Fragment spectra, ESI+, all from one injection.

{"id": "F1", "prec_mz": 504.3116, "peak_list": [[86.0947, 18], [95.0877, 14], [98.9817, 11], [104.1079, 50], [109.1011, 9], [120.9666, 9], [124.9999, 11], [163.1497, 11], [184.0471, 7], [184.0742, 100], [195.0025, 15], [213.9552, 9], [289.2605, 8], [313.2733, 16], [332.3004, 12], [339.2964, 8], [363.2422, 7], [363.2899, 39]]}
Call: Ion formula probably C25H47NO7P+. A better scan would help confirm this. Estimated probability 0.83. RT 6.6 min.
Annotated peaks: 95.0877 = C7H11+; 104.1079 = C5H14NO+; 109.1011 = C8H13+; 124.9999 = C2H6O4P+; 163.1497 = C12H19+; 184.0742 = C5H15NO4P+; 313.2733 = C19H37O3+; 363.2899 = C23H39O3+

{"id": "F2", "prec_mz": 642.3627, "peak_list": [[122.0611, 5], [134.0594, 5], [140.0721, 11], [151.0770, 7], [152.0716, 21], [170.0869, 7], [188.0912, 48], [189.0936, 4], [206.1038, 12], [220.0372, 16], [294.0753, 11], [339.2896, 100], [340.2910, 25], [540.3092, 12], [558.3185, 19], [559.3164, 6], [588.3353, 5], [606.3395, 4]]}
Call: Candidate ion formulas, none certain: C29H57NO12P+ (100% of fragment height). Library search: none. RT 6.5 min.

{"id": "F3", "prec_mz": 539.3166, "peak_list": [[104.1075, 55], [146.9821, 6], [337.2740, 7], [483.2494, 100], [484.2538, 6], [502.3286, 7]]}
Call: Mass differences fit C4H8 to 483.2494. Low-mass fragments fit 104.1075 C5H14NO+. No confident formula. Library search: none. RT 6.4 min.

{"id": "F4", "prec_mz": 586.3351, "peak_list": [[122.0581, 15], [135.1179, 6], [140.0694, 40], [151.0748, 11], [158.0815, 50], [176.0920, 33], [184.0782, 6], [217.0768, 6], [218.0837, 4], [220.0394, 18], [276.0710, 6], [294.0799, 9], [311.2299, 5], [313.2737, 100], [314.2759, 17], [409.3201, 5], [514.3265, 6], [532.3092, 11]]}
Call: C26H53NO11P+; most likely C26H52NO11P as [M+H]+. No structure assigned. A better scan would help confirm this. Estimated probability 0.74. RT 6.5 min.
Annotated peaks: 135.1179 = C10H15+; 140.0694 = C7H10NO2+; 151.0748 = C9H11O2+; 158.0815 = C7H12NO3+; 176.0920 = C7H14NO4+; 184.0782 = C12H10NO+; 218.0837 = C12H12NO3+; 276.0710 = C10H14NO8+; 313.2737 = C19H37O3+; 532.3092 = C26H47NO8P+ (loss of 3 H2O)

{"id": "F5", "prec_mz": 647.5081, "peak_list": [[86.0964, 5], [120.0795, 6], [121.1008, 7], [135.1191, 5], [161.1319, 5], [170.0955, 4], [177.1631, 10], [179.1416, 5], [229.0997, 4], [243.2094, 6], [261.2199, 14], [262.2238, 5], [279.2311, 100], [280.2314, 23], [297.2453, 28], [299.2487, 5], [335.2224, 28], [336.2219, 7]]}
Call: Ion formula probably C36H71O9+. A better scan would help confirm this. Estimated probability 0.72. RT 6.2 min.
Annotated peaks: 121.1008 = C9H13+; 135.1191 = C10H15+; 161.1319 = C12H17+; 177.1631 = C13H21+; 179.1416 = C12H19O+; 243.2094 = C18H27+; 261.2199 = C18H29O+; 279.2311 = C18H31O2+; 297.2453 = C18H33O3+; 335.2224 = C20H31O4+
Ranked candidates for C36H70O9 [M+H]+: O=C(O)CCCCCCCC(O)C(O)CCCCCCCCOC(=O)CCCCCCCC(O)C(O)CCCCCCCCO 0.10; something else 0.90

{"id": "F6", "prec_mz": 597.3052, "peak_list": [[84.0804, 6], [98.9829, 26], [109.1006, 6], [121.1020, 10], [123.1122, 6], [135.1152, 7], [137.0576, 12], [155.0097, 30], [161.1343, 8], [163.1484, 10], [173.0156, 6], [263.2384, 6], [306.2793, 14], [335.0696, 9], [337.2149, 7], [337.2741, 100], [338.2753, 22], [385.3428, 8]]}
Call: A weak lead: LPI 18:2, C27H49O12P, [M+H]+. Estimated probability 0.59. RT 6.2 min.
Annotated peaks: 98.9829 = H4O4P+; 109.1006 = C8H13+; 121.1020 = C9H13+; 155.0097 = C3H8O5P+; 161.1343 = C12H17+; 163.1484 = C12H19+; 263.2384 = C18H31O+; 337.2149 = C16H34O5P+; 337.2741 = C21H37O3+

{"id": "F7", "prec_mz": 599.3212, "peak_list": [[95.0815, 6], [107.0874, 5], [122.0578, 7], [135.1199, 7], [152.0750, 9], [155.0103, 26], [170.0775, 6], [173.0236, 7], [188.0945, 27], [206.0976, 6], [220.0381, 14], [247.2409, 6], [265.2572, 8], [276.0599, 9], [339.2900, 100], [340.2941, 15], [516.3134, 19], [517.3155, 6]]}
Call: Likely the lipid LPI 18:1 (C27H51O12P, [M+H]+). Estimated probability 0.76. RT 6.5 min.
Annotated peaks: 107.0874 = C8H11+; 155.0103 = C3H8O5P+; 247.2409 = C18H31+; 339.2900 = C21H39O3+

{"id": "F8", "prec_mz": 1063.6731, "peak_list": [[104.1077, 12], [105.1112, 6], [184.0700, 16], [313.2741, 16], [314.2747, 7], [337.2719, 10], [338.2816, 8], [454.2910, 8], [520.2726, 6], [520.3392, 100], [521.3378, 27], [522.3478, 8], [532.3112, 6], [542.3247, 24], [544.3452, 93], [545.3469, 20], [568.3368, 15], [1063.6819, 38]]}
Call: Ion formula probably C52H100N2NaO14P2+. The selected precursor is its M+2 isotope peak. RT 6.5 min.

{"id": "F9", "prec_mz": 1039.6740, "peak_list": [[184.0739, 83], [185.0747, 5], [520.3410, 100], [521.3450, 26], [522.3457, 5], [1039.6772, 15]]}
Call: Ion formula probably C52H101N2O14P2+. Some main peaks are unassigned, so the spectrum may be mixed. RT 6.4 min.

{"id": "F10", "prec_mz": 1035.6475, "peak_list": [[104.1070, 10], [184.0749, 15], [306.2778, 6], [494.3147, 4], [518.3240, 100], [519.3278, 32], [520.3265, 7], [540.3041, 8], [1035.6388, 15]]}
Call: Ion formula probably C52H97N2O14P2+. Estimated probability 0.76. RT 6.1 min.
Annotated peaks: 104.1070 = C5H14NO+; 306.2778 = C20H36NO+; 1035.6388 = C52H97N2O14P2+ precursor

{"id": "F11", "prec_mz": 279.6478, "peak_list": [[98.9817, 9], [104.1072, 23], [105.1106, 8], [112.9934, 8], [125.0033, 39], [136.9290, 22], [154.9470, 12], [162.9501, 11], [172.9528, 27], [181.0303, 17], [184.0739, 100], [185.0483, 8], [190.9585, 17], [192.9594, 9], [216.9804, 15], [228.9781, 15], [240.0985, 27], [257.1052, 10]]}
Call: No confident formula. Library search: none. RT 6.3 min.

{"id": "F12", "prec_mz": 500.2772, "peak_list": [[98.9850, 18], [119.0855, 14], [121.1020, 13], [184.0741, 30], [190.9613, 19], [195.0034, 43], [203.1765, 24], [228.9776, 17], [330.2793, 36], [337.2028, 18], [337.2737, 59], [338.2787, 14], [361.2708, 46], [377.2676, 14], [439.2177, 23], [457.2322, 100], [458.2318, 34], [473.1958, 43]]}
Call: C23H44NNaO7P+; most likely C23H44NO7P as [M+Na]+. No structure assigned. Estimated probability 0.94. RT 6.4 min.
Annotated peaks: 119.0855 = C9H11+; 121.1020 = C9H13+; 195.0034 = C3H9NaO6P+; 361.2708 = C21H38NaO3+; 377.2676 = C21H38NaO4+; 457.2322 = C21H39NaO7P+ (loss of C2H5N); 458.2318 = C20H38NNaO7P+ (loss of C3H6)

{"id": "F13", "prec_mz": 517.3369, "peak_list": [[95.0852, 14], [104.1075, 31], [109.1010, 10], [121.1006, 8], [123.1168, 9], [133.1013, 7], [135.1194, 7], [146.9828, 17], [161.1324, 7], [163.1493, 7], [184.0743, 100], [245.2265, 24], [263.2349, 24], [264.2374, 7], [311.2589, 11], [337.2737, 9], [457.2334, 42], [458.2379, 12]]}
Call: Ion formula probably C24H51N2NaO6P+. Another ion of the same compound would help confirm this. Estimated probability 0.61. RT 6.3 min.
Annotated peaks: 104.1075 = C5H14NO+; 109.1010 = C8H13+; 123.1168 = C9H15+; 133.1013 = C10H13+; 146.9828 = C2H5NaO4P+; 163.1493 = C12H19+

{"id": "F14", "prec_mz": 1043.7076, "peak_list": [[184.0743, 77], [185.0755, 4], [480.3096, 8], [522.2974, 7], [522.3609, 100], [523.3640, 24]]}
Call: Ion formula C52H105N2O14P2+; adduct and structure open. Some main peaks are unassigned, so the spectrum may be mixed. RT 6.7 min.

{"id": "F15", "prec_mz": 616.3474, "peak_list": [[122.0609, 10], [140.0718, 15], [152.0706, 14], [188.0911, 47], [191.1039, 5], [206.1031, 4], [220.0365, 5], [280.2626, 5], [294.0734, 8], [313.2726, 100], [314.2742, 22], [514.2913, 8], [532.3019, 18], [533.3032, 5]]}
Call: C27H55NO12P+; most likely C27H54NO12P as [M+H]+. No structure assigned. Estimated probability 0.89. RT 6.4 min.
Annotated peaks: 122.0609 = C7H8NO+; 140.0718 = C7H10NO2+; 152.0706 = C8H10NO2+; 188.0911 = C8H14NO4+; 206.1031 = C8H16NO5+; 220.0365 = C7H11NO5P+; 280.2626 = C18H34NO+; 294.0734 = C10H17NO7P+; 313.2726 = C19H37O3+; 532.3019 = C26H47NO8P+ (loss of CH8O4)
Ranked candidates for C27H54NO12P [M+H]+: CCCCCCCCCCCCCCCC(=O)OCC(O)COP(=O)(O)OCCNCC1(O)OCC(O)C(O)C1O 0.23; CCCCCCCCCCCCCCCC(=O)OC(CO)COP(=O)(O)OCCNCC1(O)OCC(O)C(O)C1O 0.09; something else 0.68

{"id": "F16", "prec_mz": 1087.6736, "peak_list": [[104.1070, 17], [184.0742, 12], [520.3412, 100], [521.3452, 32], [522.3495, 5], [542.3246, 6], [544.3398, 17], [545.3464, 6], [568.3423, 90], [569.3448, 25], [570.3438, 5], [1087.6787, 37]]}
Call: Ion formula C56H101N2O14P2+; adduct and structure open. A better scan would help confirm this. Some main peaks are unassigned, so the spectrum may be mixed. RT 6.5 min.

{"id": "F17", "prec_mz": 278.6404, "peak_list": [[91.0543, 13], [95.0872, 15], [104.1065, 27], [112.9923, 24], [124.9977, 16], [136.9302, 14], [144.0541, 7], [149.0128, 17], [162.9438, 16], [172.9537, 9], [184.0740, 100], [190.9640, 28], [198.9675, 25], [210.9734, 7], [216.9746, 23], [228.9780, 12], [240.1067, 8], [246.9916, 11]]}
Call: No confident formula. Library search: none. RT 6.1 min.

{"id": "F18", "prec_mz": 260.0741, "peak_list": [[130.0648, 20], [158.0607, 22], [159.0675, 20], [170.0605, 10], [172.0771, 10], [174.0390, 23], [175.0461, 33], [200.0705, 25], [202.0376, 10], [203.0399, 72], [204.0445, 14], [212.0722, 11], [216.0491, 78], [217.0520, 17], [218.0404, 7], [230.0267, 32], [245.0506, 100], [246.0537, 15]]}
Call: C14H14NO2S+; most likely C14H13NO2S as [M+H]+. No structure assigned. Estimated probability 0.85. RT 6.2 min.
Annotated peaks: 130.0648 = C9H8N+; 158.0607 = C10H8NO+; 170.0605 = C11H8NO+ (loss of C3H6OS); 172.0771 = C11H10NO+ (loss of C3H4OS); 174.0390 = C10H8NS+ (loss of C4H6O2); 200.0705 = C12H10NO2+ (loss of C2H4S); 212.0722 = C13H10NO2+ (loss of CH4S); 216.0491 = C12H10NOS+ (loss of C2H4O); 230.0267 = C12H8NO2S+ (loss of C2H6)

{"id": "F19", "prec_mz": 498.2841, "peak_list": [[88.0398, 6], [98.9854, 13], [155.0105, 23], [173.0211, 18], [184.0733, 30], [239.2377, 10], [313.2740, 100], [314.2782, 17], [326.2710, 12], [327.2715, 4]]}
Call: A weak lead: LPS 16:0, C22H44NO9P, [M+H]+. Estimated probability 0.67. RT 6.5 min.
Annotated peaks: 88.0398 = C3H6NO2+; 98.9854 = H4O4P+; 155.0105 = C3H8O5P+; 173.0211 = C3H10O6P+; 184.0733 = C5H15NO4P+; 239.2377 = C16H31O+; 313.2740 = C19H37O3+; 326.2710 = C19H36NO3+

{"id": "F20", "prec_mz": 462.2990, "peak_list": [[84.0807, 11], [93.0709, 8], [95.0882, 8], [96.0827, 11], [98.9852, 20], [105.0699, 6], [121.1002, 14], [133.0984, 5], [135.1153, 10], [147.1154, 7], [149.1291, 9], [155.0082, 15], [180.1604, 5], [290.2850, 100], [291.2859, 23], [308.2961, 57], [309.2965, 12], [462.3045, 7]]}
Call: Likely the lipid LPE O-18:3 (C23H44NO6P, [M+H]+). Estimated probability 0.84. RT 6.5 min.
Annotated peaks: 84.0807 = C5H10N+; 93.0709 = C7H9+; 96.0827 = C6H10N+; 98.9852 = H4O4P+; 105.0699 = C8H9+; 121.1002 = C9H13+; 290.2850 = C20H36N+; 308.2961 = C20H38NO+; 462.3045 = C23H45NO6P+ precursor

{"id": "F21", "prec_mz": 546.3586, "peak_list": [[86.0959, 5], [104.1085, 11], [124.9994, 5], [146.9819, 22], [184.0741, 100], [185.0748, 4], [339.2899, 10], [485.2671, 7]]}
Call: Likely the lipid LPC 20:3 (C28H52NO7P, [M+H]+). Estimated probability 0.71. RT 6.7 min.
Annotated peaks: 86.0959 = C5H12N+; 104.1085 = C5H14NO+; 124.9994 = C2H6O4P+; 184.0741 = C5H15NO4P+; 339.2899 = C21H39O3+

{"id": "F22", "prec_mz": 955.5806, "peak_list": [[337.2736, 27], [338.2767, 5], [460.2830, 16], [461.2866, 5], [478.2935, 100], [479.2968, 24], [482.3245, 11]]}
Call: Ion formula probably C46H89N2O14P2+. Estimated probability 0.82. RT 6.4 min.

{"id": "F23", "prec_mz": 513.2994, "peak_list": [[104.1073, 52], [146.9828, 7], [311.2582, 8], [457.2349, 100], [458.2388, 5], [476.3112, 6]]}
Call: Mass differences fit C4H8 to 457.2349. Low-mass fragments fit 104.1073 C5H14NO+. No confident formula. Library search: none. RT 6.2 min.

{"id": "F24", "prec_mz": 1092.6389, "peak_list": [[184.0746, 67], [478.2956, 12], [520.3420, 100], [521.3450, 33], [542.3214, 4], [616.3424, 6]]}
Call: Ion formula C56H97NNaO14P2+; adduct and structure open. Another ion of the same compound would help confirm this. Some main peaks are unassigned, so the spectrum may be mixed. RT 6.4 min.

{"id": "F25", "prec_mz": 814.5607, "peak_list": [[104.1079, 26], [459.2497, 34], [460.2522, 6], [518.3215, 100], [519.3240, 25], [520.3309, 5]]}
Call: Ion formula probably C44H81NO10P+. A better scan would help confirm this. Estimated probability 0.74. RT 6.8 min.
Annotated peaks: 104.1079 = C5H14NO+; 459.2497 = C23H40O7P+; 518.3215 = C26H49NO7P+

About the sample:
Organism or sample type: Mus musculus
Instrument: maXis
Preparation in this study: Frozen tissue extracted with methanol-water (7:3), sulfadimethoxine internal standard; reverse phase C18 LC, ESI positive, maXis Impact HD QTOF.
Sample: material: jejunum; extract: methanol-water (7:3); background: antibiotic treated (ampicillin, vancomycin, neomycin, metronidazole); treatment: gavage of Glycocholic acid; health: healthy; method: C18 reverse phase, ESI positive, maXis Impact HD
Dataset: Antibiotic Mice All Tissue
Tags: Antibiotics, Bile Acids, Mice tissue
